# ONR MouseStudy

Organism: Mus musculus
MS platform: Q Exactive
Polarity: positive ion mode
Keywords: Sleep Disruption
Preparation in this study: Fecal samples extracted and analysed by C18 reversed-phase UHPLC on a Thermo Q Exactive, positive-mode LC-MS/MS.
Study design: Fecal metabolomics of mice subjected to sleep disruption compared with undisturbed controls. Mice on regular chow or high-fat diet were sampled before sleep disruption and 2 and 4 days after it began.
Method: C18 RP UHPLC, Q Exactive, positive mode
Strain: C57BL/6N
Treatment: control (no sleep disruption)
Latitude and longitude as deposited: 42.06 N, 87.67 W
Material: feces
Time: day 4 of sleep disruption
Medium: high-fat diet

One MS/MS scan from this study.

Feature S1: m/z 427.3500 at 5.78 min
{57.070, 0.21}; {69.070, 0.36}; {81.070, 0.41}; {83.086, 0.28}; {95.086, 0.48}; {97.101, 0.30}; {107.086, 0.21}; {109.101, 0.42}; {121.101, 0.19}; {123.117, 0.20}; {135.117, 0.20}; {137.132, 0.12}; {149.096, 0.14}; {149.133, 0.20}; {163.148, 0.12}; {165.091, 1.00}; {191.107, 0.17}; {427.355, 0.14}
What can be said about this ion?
Best ion formula, uncertain: C24H47N2O4+. The call may need more than this one scan.
Annotated peaks: 427.355 precursor | 191.107 C12H15O2+ | 165.091 C10H13O2+ | 163.148 C12H19+ | 149.133 C11H17+ | 149.096 C10H13O+ | 137.132 C10H17+ | 135.117 C10H15+ | 123.117 C9H15+ | 121.101 C9H13+ | 109.101 C8H13+ | 107.086 C8H11+ | 97.101 C7H13+ | 95.086 C7H11+ | 83.086 C6H11+ | 81.070 C6H9+ | 69.070 C5H9+ | 57.070 C4H9+
